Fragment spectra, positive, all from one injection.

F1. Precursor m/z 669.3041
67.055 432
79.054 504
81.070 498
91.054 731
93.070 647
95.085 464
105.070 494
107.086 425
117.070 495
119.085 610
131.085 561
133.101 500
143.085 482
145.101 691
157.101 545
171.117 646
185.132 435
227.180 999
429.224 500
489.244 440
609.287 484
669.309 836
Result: Fragments with one fitting formula: 171.117 C13H15+, 157.101 C12H13+, 145.101 C11H13+, 143.085 C11H11+, 131.085 C10H11+, 119.085 C9H11+, 117.070 C9H9+, 107.086 C8H11+, 105.070 C8H9+, 95.085 C7H11+, 93.070 C7H9+, 91.054 C7H7+, 81.070 C6H9+, 79.054 C6H7+, 67.055 C5H7+. Possible markers: 91.054 (benzyl or tropylium). Formula candidates: C40H45O9+ (score 0.39, explains 95%). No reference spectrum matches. tR 5.9 min.

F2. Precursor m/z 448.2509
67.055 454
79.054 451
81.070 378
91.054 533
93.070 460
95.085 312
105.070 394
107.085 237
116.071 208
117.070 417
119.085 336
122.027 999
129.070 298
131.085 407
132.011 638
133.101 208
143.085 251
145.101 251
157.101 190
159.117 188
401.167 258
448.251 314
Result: Tentative composition C25H38NO4S+. Estimated probability 0.53. tR 5.9 min.
Peak assignments: 448.251: C25H38NO4S+ (precursor); 159.117: C12H15+; 157.101: C12H13+; 145.101: C11H13+; 143.085: C11H11+; 132.011: C4H6NO2S+; 131.085: C10H11+; 129.070: C10H9+; 122.027: C3H8NO2S+; 119.085: C9H11+; 117.070: C9H9+; 116.071: C5H10NO2+; 107.085: C8H11+; 105.070: C8H9+; 95.085: C7H11+; 93.070: C7H9+; 91.054: C7H7+; 81.070: C6H9+; 79.054: C6H7+; 67.055: C5H7+

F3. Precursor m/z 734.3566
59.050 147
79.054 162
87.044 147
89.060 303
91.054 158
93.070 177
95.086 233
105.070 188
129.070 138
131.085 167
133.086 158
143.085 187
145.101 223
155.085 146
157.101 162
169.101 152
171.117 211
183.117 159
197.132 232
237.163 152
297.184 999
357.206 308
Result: Fragments with one fitting formula: 171.117 C13H15+, 169.101 C13H13+, 157.101 C12H13+, 155.085 C12H11+, 145.101 C11H13+, 143.085 C11H11+, 131.085 C10H11+, 129.070 C10H9+, 105.070 C8H9+, 95.086 C7H11+, 93.070 C7H9+, 91.054 C7H7+, 89.060 C4H9O2+, 87.044 C4H7O2+, 79.054 C6H7+, 59.050 C3H7O+. Possible markers: 91.054 (benzyl or tropylium), 89.060 (polyethylene glycol unit). Formula candidates: C34H56NO16+ (score 0.39, explains 100%). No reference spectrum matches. tR 5.9 min.

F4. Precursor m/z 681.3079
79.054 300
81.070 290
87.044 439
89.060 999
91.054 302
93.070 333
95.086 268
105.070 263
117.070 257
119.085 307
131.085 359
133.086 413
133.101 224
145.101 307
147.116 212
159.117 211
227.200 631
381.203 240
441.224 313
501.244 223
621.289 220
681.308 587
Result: Mass differences fit C2H4O2 to 621.289, C6H12O6 to 501.244. Fragments with one fitting formula: 159.117 C12H15+, 147.116 C11H15+, 145.101 C11H13+, 131.085 C10H11+, 119.085 C9H11+, 117.070 C9H9+, 105.070 C8H9+, 95.086 C7H11+, 93.070 C7H9+, 91.054 C7H7+, 89.060 C4H9O2+, 87.044 C4H7O2+, 81.070 C6H9+, 79.054 C6H7+. Possible markers: 91.054 (benzyl or tropylium), 89.060 (polyethylene glycol unit). Formula candidates: C32H50NaO14+ (score 0.28, explains 100%). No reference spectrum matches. tR 5.8 min.

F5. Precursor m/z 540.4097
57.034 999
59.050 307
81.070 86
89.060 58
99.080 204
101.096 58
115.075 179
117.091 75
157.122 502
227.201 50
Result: Likely formula C27H54O9 ([M+NH4]+, ion C27H58NO9+). Class: Organooxygen compounds. Estimated probability 0.88. tR 5.9 min.
Structure candidates for C27H54O9 [M+NH4]+, most likely first: C=CCOCC(C)OCC(C)OCC(C)OCC(C)OCC(C)OCC(C)OCC(C)OCC(C)O (in silico): 0.19; C=CCOC(C)COC(C)COC(C)COC(C)COC(C)COC(C)COC(C)COC(C)CO (in silico): 0.03; other: 0.78
Peak assignments: 227.201: C14H27O2+; 157.122: C9H17O2+; 117.091: C6H13O2+; 115.075: C6H11O2+; 101.096: C6H13O+; 99.080: C6H11O+; 89.060: C4H9O2+; 81.070: C6H9+; 59.050: C3H7O+; 57.034: C3H5O+

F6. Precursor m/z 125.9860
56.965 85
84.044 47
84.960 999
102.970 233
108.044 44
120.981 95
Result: Probably not a sample metabolite as such: calcium adduct ion, CaC3H4NO2+. Estimated probability 0.65. tR 5.9 min.

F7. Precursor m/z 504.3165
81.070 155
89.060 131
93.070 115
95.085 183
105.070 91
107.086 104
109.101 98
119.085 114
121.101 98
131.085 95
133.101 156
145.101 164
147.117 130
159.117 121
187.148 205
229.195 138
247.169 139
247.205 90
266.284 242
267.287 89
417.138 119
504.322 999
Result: Formula candidates: C25H46NO9+ (score 0.67, explains 95%). Under C25H46NO9+: assigned ions: 266.284 C18H36N+, 247.205 C17H27O+, 247.169 C16H23O2+, 229.195 C17H25+, 187.148 C14H19+, 159.117 C12H15+, 147.117 C11H15+, 145.101 C11H13+, 131.085 C10H11+, 121.101 C9H13+, 119.085 C9H11+, 109.101 C8H13+, 107.086 C8H11+, 105.070 C8H9+, 95.085 C7H11+, 93.070 C7H9+, 89.060 C4H9O2+, 81.070 C6H9+. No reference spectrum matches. tR 5.9 min.

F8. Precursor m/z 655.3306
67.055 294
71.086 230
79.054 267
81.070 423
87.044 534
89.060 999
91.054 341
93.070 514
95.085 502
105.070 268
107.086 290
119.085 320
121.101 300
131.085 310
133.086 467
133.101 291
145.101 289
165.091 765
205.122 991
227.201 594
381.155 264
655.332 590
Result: Formula candidates: C33H51O13+ (score 0.57, explains 100%). The first would be C33H50O13 as [M+H]+. Under C33H51O13+: assigned ions: 381.155 C19H25O8+, 227.201 C14H27O2+, 205.122 C13H17O2+, 165.091 C10H13O2+, 145.101 C11H13+, 131.085 C10H11+, 121.101 C9H13+, 119.085 C9H11+, 107.086 C8H11+, 105.070 C8H9+, 95.085 C7H11+, 93.070 C7H9+, 91.054 C7H7+, 89.060 C4H9O2+, 87.044 C4H7O2+, 81.070 C6H9+, 79.054 C6H7+, 71.086 C5H11+, 67.055 C5H7+. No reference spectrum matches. tR 5.9 min.

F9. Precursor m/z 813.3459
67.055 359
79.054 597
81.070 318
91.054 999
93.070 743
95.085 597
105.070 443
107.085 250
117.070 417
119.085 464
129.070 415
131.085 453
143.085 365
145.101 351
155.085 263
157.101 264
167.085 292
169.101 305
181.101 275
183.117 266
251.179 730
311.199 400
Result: Fragments with one fitting formula: 169.101 C13H13+, 157.101 C12H13+, 155.085 C12H11+, 145.101 C11H13+, 143.085 C11H11+, 131.085 C10H11+, 129.070 C10H9+, 119.085 C9H11+, 117.070 C9H9+, 107.085 C8H11+, 105.070 C8H9+, 95.085 C7H11+, 93.070 C7H9+, 91.054 C7H7+, 81.070 C6H9+, 79.054 C6H7+, 67.055 C5H7+. Possible markers: 91.054 (benzyl or tropylium). No formula scored well. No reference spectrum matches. tR 5.9 min.

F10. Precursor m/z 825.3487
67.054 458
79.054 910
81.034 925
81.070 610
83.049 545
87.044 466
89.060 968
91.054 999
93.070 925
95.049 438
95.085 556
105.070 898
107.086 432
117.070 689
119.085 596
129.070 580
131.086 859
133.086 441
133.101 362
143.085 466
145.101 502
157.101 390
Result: Fragments with one fitting formula: 157.101 C12H13+, 145.101 C11H13+, 143.085 C11H11+, 131.086 C10H11+, 129.070 C10H9+, 119.085 C9H11+, 117.070 C9H9+, 107.086 C8H11+, 105.070 C8H9+, 95.085 C7H11+, 95.049 C6H7O+, 93.070 C7H9+, 91.054 C7H7+, 89.060 C4H9O2+, 87.044 C4H7O2+, 83.049 C5H7O+, 81.070 C6H9+, 81.034 C5H5O+, 79.054 C6H7+, 67.054 C5H7+. Possible markers: 91.054 (benzyl or tropylium), 89.060 (polyethylene glycol unit). No formula scored well. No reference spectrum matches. tR 5.9 min.

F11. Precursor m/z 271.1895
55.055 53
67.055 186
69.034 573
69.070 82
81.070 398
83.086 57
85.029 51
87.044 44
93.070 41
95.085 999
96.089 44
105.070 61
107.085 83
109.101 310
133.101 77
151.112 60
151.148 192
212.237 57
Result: Likely formula C15H26O4 ([M+H]+, ion C15H27O4+). Estimated probability 0.87. tR 5.9 min.
Peak assignments: 151.148: C11H19+; 151.112: C10H15O+; 109.101: C8H13+; 107.085: C8H11+; 105.070: C8H9+; 95.085: C7H11+; 93.070: C7H9+; 87.044: C4H7O2+; 85.029: C4H5O2+; 83.086: C6H11+; 81.070: C6H9+; 69.070: C5H9+; 69.034: C4H5O+; 67.055: C5H7+; 55.055: C4H7+

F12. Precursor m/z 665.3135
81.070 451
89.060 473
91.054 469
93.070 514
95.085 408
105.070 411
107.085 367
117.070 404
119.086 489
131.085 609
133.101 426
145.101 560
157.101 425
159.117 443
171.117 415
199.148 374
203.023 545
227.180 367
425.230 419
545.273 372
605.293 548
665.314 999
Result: Likely formula C32H50O13 ([M+Na]+, ion C32H50NaO13+). Another ion of the same compound would help confirm this. Estimated probability 0.81. tR 5.8 min.
Peak assignments: 665.314: C32H50NaO13+ (precursor); 605.293: C30H46NaO11+ (loss of C2H4O2); 425.230: C24H34NaO5+; 227.180: C17H23+; 199.148: C15H19+; 171.117: C13H15+; 159.117: C12H15+; 157.101: C12H13+; 145.101: C11H13+; 131.085: C10H11+; 119.086: C9H11+; 117.070: C9H9+; 107.085: C8H11+; 105.070: C8H9+; 95.085: C7H11+; 93.070: C7H9+; 91.054: C7H7+; 89.060: C4H9O2+; 81.070: C6H9+

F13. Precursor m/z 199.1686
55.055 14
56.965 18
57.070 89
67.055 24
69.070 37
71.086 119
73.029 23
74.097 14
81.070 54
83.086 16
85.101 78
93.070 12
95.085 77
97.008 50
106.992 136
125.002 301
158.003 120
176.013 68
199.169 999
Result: Ion formula C12H23O2+; adduct and structure open. May be an in-source fragment. tR 5.9 min.

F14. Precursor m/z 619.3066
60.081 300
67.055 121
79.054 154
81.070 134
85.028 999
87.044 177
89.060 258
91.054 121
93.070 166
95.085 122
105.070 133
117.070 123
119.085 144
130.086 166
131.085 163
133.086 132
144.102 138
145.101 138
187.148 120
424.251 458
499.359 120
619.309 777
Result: Fragments with one fitting formula: 145.101 C11H13+, 144.102 C7H14NO2+, 131.085 C10H11+, 130.086 C6H12NO2+, 119.085 C9H11+, 117.070 C9H9+, 105.070 C8H9+, 95.085 C7H11+, 93.070 C7H9+, 91.054 C7H7+, 89.060 C4H9O2+, 87.044 C4H7O2+, 85.028 C4H5O2+, 81.070 C6H9+, 79.054 C6H7+, 67.055 C5H7+, 60.081 C3H10N+. Possible markers: 89.060 (polyethylene glycol unit), 85.028 (the acylcarnitine marker). No formula scored well. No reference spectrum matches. tR 5.9 min.

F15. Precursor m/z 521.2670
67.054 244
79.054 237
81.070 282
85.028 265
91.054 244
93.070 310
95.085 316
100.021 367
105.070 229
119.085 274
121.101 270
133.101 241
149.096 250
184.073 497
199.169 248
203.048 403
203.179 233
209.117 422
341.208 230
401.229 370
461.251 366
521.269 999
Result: Fragments with one fitting formula: 149.096 C10H13O+, 121.101 C9H13+, 119.085 C9H11+, 105.070 C8H9+, 95.085 C7H11+, 93.070 C7H9+, 91.054 C7H7+, 85.028 C4H5O2+, 81.070 C6H9+, 79.054 C6H7+, 67.054 C5H7+. Possible markers: 91.054 (benzyl or tropylium). No formula scored well. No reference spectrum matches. tR 5.9 min.

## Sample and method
Sample origin: Homo sapiens
Mass spectrometer: Q Exactive
Study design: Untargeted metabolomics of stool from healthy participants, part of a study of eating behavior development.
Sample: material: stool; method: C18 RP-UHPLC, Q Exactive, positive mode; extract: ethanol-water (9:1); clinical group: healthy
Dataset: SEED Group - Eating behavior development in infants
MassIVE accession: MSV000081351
